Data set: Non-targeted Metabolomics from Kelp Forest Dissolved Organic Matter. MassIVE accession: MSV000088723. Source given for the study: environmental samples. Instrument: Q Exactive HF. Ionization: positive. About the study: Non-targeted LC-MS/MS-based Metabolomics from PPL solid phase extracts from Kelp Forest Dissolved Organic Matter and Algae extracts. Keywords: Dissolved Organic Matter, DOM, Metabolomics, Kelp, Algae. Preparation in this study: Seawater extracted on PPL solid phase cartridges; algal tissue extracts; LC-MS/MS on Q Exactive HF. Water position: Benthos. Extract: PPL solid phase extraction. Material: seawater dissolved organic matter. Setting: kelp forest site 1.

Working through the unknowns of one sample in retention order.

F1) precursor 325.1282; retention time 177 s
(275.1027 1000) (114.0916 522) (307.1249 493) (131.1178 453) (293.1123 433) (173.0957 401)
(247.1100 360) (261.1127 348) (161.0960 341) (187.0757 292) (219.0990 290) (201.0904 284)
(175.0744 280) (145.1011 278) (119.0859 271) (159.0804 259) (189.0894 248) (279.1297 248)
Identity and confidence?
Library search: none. No confident formula. Mass differences fit CH2O2 + H2O to 261.1127. Low-mass fragments fit 131.1178 C6H15N2O+, 119.0859 C9H11+, 114.0916 C6H12NO+.

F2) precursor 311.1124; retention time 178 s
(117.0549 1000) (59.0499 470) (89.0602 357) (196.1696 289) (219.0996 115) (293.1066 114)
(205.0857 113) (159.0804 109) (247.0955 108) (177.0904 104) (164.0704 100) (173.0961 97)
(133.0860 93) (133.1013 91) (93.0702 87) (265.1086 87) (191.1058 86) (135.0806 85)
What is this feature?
Ion C15H19O7+, likely [M+H]+ of C15H18O7; structure open. Estimated probability 0.80.

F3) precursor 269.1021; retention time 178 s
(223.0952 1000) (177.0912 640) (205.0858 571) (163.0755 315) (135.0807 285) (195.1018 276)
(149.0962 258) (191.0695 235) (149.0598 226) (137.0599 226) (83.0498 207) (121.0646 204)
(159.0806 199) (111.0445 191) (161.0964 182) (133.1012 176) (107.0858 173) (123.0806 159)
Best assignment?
Ion C13H17O6+, likely [M+H]+ of C13H16O6; structure open. Estimated probability 0.85.

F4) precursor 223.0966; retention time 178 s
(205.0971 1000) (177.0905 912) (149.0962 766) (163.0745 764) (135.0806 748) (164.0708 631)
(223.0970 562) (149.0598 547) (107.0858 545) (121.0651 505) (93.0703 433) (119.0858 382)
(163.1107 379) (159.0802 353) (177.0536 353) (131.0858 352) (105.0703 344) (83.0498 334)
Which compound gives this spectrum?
Composition C12H15O4+; not identified further. Estimated probability 1.00.

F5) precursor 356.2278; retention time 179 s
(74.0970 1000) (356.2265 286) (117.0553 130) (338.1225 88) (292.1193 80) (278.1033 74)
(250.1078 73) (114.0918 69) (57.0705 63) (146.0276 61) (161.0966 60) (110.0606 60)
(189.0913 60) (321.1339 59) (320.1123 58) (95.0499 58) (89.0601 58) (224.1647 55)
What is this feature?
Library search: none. Formula candidates: C15H34NO8+ 0.50. If C15H34NO8+: main product ions: 189.0913 C12H13O2+, 161.0966 C11H13O+, 117.0553 C5H9O3+, 57.0705 C4H9+.

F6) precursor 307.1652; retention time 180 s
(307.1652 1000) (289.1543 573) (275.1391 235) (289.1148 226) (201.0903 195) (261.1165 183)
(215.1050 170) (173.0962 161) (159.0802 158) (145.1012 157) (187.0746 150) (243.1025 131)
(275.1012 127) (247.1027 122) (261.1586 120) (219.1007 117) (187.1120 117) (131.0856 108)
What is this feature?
Ion C16H23N2O4+, likely [M+H]+ of C16H22N2O4; structure open. This scan alone may not settle the call. Estimated probability 0.70.

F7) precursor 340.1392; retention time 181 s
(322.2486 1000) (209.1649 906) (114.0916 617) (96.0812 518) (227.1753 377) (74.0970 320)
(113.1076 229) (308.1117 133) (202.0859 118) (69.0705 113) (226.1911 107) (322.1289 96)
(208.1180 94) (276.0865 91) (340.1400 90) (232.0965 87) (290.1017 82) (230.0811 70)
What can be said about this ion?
Tentative composition C16H22NO7+. This scan alone may not settle the call. Some main peaks are unassigned, so the spectrum may be mixed.

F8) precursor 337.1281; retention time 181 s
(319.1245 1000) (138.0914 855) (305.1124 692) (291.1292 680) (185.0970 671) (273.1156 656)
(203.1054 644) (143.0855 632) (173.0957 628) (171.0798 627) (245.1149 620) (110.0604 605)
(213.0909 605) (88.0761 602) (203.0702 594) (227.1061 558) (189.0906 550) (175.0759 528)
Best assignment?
Tentative composition C17H21O7+. Estimated probability 0.65.

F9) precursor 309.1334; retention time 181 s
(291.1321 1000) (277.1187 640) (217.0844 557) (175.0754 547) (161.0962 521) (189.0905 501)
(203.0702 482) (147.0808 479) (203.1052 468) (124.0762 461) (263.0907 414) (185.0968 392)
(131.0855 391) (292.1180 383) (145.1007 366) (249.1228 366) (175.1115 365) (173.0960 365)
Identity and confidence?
Assigned ions: 203.0702 C12H11O3+, 175.0754 C11H11O2+, 161.0962 C11H13O+. Tentative composition C16H21O6+. Estimated probability 0.84.

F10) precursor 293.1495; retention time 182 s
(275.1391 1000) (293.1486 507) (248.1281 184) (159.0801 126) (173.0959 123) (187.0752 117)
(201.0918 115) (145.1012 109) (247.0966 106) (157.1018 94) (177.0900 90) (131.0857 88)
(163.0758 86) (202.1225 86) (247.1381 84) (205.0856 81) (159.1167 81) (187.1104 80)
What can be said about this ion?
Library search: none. Formula candidates: C15H21N2O4+ 0.92. If right, neutral C15H20N2O4, [M+H]+. Mass differences fit H2O to 275.1391, CH3NO to 248.1281. Low-mass fragments fit 157.1018 C12H13+, 145.1012 C11H13+, 131.0857 C10H11+.

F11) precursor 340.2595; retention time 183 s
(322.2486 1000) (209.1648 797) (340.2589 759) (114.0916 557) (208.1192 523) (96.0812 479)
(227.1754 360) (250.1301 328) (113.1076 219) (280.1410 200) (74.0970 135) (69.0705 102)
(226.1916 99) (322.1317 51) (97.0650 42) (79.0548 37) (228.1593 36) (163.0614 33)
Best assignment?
Ion C18H34N3O3+, likely [M+H]+ of C18H33N3O3; structure open. Estimated probability 0.79.
Ranked candidates: O=C1CCCCCNC(=O)CCCCCNC(=O)CCCCCN1 as [M+H]+: 0.19; 6-[6-(6-aminohexanoylamino)hexanoylamino]hexanoic acid, NCCCCCC(=O)NCCCCCC(=O)NCCCCCC(=O)O as [M+H-H2O]+: 0.12; other: 0.69

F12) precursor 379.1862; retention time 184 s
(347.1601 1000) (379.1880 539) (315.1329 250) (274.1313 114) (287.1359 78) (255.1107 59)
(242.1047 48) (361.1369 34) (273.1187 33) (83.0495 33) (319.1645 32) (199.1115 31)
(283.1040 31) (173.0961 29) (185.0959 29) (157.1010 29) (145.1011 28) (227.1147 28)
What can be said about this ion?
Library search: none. Formula candidates: C19H27N2O6+ 0.22. Mass differences fit CH4O to 347.1601.

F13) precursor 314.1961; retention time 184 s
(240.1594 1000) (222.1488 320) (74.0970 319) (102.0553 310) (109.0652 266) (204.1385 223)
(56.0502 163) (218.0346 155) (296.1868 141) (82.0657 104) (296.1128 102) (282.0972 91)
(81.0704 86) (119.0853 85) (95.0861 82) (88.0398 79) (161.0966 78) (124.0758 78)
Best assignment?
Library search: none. No confident formula. Mass differences fit H2O to 296.1868. Low-mass fragments fit 109.0652 C7H9O+, 102.0553 C4H8NO2+, 82.0657 C5H8N+, 81.0704 C6H9+, 74.0970 C4H12N+.

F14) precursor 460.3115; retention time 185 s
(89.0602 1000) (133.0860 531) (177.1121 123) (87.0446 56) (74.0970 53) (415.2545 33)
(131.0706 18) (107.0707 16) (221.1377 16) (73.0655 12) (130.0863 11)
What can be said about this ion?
Assigned ions: 177.1121 C8H17O4+, 133.0860 C6H13O3+, 89.0602 C4H9O2+. Tentative composition C20H46NO10+. Estimated probability 0.57.
Ranked candidates for C20H42O10 [M+NH4]+: CC(C)(C)OOCCOCCOCCOCCOCCOCCOCCOCCO (in silico): 0.10; PEG-10EO, CCOCCOCCOCCOCCOCCOCCOCCOCCOCCO: 0.04; other: 0.86

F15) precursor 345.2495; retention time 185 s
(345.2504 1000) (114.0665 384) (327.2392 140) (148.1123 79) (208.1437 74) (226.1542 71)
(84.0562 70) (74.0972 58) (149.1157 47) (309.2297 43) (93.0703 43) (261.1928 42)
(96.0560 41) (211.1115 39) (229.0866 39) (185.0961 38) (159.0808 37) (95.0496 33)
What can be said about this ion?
Tentative composition C16H33N4O4+. Estimated probability 0.59.

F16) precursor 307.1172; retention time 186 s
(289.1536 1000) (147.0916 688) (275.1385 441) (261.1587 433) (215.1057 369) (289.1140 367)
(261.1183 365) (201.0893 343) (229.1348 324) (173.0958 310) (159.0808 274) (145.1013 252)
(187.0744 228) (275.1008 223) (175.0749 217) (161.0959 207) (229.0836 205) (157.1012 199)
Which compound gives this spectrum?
Composition C16H19O6+; not identified further. This scan alone may not settle the call.

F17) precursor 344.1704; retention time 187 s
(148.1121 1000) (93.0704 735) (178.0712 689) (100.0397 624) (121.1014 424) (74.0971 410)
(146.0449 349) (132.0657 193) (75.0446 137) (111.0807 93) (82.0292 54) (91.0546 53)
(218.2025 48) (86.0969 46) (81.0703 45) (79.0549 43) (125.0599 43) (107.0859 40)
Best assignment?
Fragments: 178.0712 C6H12NO5+, 148.1121 C10H14N+, 100.0397 C4H6NO2+, 93.0704 C7H9+. Ion C16H26NO7+, likely [M+H]+ of C16H25NO7; structure open. Estimated probability 0.90.
Ranked candidates for C16H25NO7 [M+H]+: COC(=O)CC(O)C(NCC=C(C)CCC=C(C)C(=O)O)C(=O)O (in silico): 0.11; other: 0.89

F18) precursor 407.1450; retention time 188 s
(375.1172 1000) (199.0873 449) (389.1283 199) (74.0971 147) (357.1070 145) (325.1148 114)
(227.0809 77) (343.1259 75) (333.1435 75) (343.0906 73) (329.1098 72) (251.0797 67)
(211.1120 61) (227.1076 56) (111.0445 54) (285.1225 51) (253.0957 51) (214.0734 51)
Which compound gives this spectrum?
Tentative composition C19H23N2O8+. This ion alone may not settle the call.

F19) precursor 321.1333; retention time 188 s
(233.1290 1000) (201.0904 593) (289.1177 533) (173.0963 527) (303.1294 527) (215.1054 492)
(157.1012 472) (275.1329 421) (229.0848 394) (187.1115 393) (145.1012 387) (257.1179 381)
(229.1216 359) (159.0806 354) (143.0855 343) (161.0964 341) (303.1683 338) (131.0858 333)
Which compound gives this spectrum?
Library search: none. No confident formula. Mass differences fit CH2O2 + H2O to 257.1179, C6H10O5 to 159.0806, C6H8O6 to 145.1012. Low-mass fragments fit 159.0806 C11H11O+, 157.1012 C12H13+, 145.1012 C11H13+, 143.0855 C11H11+, 131.0858 C10H11+.

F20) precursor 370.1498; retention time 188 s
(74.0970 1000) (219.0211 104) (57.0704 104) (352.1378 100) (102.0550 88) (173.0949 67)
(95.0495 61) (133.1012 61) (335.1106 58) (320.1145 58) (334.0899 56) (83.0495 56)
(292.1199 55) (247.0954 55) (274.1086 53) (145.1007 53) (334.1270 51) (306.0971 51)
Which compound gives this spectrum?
Tentative composition C17H24NO8+. Estimated probability 0.60.

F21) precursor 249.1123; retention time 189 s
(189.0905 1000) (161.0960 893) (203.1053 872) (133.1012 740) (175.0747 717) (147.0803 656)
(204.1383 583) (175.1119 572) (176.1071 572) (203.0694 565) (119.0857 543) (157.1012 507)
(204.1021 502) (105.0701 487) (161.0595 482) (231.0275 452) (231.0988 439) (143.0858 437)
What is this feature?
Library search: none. No confident formula. Mass differences fit C2H4O2 to 189.0905, C2H2O3 to 175.1119. Low-mass fragments fit 157.1012 C12H13+, 143.0858 C11H11+, 133.1012 C10H13+, 119.0857 C9H11+, 105.0701 C8H9+.

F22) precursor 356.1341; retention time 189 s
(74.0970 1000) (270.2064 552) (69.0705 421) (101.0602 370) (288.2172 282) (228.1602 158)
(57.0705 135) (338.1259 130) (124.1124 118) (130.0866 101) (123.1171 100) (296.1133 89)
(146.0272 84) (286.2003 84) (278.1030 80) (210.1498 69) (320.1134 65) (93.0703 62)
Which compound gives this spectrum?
Tentative composition C16H22NO8+. Estimated probability 0.69.

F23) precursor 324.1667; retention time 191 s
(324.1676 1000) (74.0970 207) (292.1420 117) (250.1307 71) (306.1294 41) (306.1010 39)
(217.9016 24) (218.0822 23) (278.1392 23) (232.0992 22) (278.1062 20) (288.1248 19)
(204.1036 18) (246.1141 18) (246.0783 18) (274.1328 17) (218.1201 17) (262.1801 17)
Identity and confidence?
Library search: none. No confident formula. Mass differences fit CH4O to 292.1420. Low-mass fragments fit 74.0970 C4H12N+.

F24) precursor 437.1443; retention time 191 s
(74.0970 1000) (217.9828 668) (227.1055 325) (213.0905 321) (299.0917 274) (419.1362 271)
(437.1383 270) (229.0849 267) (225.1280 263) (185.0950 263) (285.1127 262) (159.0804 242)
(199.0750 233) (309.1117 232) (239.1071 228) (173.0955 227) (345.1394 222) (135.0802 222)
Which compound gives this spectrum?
Tentative composition C21H25O10+. This scan alone may not settle the call.

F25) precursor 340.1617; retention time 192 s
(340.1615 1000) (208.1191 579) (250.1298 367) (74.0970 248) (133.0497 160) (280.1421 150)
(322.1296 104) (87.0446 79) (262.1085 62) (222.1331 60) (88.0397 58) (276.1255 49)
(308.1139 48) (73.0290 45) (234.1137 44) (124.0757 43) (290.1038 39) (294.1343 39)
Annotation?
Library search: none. No confident formula. Mass differences fit C2H4O2 to 280.1421, C5H8O4 to 208.1191. Low-mass fragments fit 133.0497 C5H9O4+, 88.0397 C3H6NO2+, 87.0446 C4H7O2+, 74.0970 C4H12N+, 73.0290 C3H5O2+.
